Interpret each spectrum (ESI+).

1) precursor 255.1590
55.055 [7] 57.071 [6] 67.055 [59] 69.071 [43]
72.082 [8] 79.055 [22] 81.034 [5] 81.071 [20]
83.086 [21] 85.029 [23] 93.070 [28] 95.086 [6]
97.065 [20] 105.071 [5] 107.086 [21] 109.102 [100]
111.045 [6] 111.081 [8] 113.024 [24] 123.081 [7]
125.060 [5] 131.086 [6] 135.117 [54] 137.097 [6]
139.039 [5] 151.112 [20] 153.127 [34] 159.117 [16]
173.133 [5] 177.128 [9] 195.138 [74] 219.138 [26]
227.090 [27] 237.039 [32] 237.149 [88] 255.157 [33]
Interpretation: Small ions: 151.112 C10H15O+, 139.039 C7H7O3+, 137.097 C9H13O+, 135.117 C10H15+, 123.081 C8H11O+, 113.024 C5H5O3+, 111.081 C7H11O+, 109.102 C8H13+, 107.086 C8H11+, 97.065 C6H9O+, 95.086 C7H11+, 93.070 C7H9+. Retention 2.8 min.

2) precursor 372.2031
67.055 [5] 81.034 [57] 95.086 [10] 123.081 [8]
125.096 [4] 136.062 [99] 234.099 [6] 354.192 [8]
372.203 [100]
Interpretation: Small ions: 136.062 C5H6N5+, 123.081 C8H11O+, 95.086 C7H11+. Commonly read as 136.062 (protonated adenine), though other structures fit. Retention 2.9 min.

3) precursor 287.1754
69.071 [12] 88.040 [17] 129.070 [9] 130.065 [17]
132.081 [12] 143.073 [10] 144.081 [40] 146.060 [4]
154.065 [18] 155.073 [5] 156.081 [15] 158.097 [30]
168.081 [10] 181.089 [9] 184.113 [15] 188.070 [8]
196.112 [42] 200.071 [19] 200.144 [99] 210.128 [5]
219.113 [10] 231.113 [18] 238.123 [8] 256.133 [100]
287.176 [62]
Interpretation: Small ions: 158.097 C11H12N+, 156.081 C11H10N+, 144.081 C10H10N+, 132.081 C9H10N+, 130.065 C9H8N+, 129.070 C10H9+, 88.040 C3H6NO2+. Commonly read as 130.065 (indole methylene), though other structures fit. Retention 2.9 min.

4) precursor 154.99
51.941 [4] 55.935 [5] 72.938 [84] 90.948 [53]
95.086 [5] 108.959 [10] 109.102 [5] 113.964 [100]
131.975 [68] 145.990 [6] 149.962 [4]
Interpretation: Reads as inorganic or metal-containing ion. Confidence 0.80. Retention 2.9 min.

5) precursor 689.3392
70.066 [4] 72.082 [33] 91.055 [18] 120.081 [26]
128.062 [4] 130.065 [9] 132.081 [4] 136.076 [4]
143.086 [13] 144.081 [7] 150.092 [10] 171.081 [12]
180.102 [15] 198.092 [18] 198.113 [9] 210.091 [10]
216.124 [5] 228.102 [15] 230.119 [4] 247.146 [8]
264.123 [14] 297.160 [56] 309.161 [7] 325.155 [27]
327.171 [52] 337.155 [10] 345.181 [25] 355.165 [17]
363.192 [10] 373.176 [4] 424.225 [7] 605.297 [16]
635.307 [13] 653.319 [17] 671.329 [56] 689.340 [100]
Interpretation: Small ions: 150.092 C9H12NO+, 144.081 C10H10N+, 143.086 C11H11+, 136.076 C8H10NO+, 132.081 C9H10N+, 130.065 C9H8N+, 120.081 C8H10N+, 91.055 C7H7+. Commonly read as 130.065 (indole methylene), 120.081 (phenylalanine immonium), 91.055 (benzyl or tropylium), though other structures fit. Retention 2.9 min.

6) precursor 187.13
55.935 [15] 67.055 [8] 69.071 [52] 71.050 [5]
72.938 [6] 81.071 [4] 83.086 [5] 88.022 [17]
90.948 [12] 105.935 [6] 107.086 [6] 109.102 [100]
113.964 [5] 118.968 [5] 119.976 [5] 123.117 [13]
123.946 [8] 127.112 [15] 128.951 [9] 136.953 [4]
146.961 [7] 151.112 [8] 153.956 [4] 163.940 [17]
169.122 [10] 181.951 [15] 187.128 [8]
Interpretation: Reads as inorganic or metal-containing ion. A better scan would help confirm this. Confidence 0.78. Retention 2.9 min.

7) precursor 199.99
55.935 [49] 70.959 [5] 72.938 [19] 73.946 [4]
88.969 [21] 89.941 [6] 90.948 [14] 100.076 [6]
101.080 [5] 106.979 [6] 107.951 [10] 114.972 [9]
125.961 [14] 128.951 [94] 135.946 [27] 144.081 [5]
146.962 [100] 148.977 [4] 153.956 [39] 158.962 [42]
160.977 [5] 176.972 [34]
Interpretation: Reads as inorganic or metal-containing ion. Confidence 0.80. Retention 2.9 min.

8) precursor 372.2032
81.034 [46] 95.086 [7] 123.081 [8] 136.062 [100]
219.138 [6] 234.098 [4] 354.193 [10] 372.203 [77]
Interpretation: Small ions: 136.062 C5H6N5+, 123.081 C8H11O+, 95.086 C7H11+. Commonly read as 136.062 (protonated adenine), though other structures fit. Retention 2.9 min.

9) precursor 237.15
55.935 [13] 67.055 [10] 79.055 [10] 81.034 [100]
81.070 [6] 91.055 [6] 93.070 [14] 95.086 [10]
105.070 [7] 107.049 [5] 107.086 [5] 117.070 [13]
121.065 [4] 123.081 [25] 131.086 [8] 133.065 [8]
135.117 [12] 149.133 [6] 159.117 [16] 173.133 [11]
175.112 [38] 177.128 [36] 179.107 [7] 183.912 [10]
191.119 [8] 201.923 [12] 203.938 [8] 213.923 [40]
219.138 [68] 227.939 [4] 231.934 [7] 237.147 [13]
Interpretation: Small ions: 173.133 C13H17+, 159.117 C12H15+, 149.133 C11H17+, 135.117 C10H15+, 131.086 C10H11+, 123.081 C8H11O+, 117.070 C9H9+, 107.086 C8H11+, 105.070 C8H9+, 95.086 C7H11+, 93.070 C7H9+, 91.055 C7H7+, 81.070 C6H9+, 79.055 C6H7+. Retention 2.9 min.

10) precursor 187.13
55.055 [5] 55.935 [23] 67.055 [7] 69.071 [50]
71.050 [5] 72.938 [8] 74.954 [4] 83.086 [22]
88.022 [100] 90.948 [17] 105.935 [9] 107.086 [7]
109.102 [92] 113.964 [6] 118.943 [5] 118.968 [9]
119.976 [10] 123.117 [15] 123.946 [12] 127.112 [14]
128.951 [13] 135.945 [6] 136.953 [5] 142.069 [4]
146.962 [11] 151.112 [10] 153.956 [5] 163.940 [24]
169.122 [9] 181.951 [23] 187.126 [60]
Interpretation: Reads as inorganic or metal-containing ion. A better scan would help confirm this. Confidence 0.78. Retention 2.9 min.

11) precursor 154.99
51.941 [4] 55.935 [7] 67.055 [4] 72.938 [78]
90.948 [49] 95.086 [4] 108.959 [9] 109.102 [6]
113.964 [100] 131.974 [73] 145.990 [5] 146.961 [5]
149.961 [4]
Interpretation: Reads as inorganic or metal-containing ion. Confidence 0.80. Retention 2.9 min.

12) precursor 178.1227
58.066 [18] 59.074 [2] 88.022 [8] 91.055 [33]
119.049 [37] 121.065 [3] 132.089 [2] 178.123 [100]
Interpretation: Small ions: 121.065 C8H9O+, 91.055 C7H7+. Commonly read as 91.055 (benzyl or tropylium), though other structures fit. Retention 2.9 min.

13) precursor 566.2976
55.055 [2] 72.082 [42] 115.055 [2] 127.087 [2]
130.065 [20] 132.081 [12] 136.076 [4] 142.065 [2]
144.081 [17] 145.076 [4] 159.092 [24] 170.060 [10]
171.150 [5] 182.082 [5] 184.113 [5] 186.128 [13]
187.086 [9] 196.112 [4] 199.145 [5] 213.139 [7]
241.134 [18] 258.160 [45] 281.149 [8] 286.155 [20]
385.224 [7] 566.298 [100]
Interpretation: Small ions: 171.150 C9H19N2O+, 159.092 C10H11N2+, 145.076 C9H9N2+, 144.081 C10H10N+, 136.076 C8H10NO+, 132.081 C9H10N+, 130.065 C9H8N+. Commonly read as 159.092 (tryptophan immonium), 130.065 (indole methylene), though other structures fit. Retention 2.9 min.

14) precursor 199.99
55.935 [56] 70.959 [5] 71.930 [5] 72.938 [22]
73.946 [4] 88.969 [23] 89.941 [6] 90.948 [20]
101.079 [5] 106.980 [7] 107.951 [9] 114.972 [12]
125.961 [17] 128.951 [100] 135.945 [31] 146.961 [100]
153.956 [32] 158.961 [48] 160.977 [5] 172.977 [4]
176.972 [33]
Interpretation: Reads as inorganic or metal-containing ion. Confidence 0.80. Retention 2.9 min.

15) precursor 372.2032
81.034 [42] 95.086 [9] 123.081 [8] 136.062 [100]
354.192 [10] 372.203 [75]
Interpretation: Small ions: 136.062 C5H6N5+, 123.081 C8H11O+. Commonly read as 136.062 (protonated adenine), though other structures fit. Retention 2.9 min.

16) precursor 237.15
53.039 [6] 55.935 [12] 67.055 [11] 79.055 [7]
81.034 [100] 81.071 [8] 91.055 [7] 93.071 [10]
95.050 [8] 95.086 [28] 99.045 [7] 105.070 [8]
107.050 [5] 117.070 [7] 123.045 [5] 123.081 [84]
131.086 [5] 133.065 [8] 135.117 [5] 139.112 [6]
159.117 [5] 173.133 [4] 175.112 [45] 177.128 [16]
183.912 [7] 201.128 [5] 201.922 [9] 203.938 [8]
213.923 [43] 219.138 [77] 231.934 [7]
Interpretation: Small ions: 159.117 C12H15+, 139.112 C9H15O+, 133.065 C9H9O+, 131.086 C10H11+, 123.081 C8H11O+, 123.045 C7H7O2+, 117.070 C9H9+, 107.050 C7H7O+, 105.070 C8H9+, 95.086 C7H11+, 95.050 C6H7O+, 91.055 C7H7+, 81.071 C6H9+. Retention 2.9 min.

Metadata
Source: Penicillium commune
Mass spectrometer: Q Exactive Plus
Preparation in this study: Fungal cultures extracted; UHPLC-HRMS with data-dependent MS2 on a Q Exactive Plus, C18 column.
Method: UHPLC-HRMS ddMS2 C18 Q Exactive Plus
Project: environmental fungi dataset 01
Keywords: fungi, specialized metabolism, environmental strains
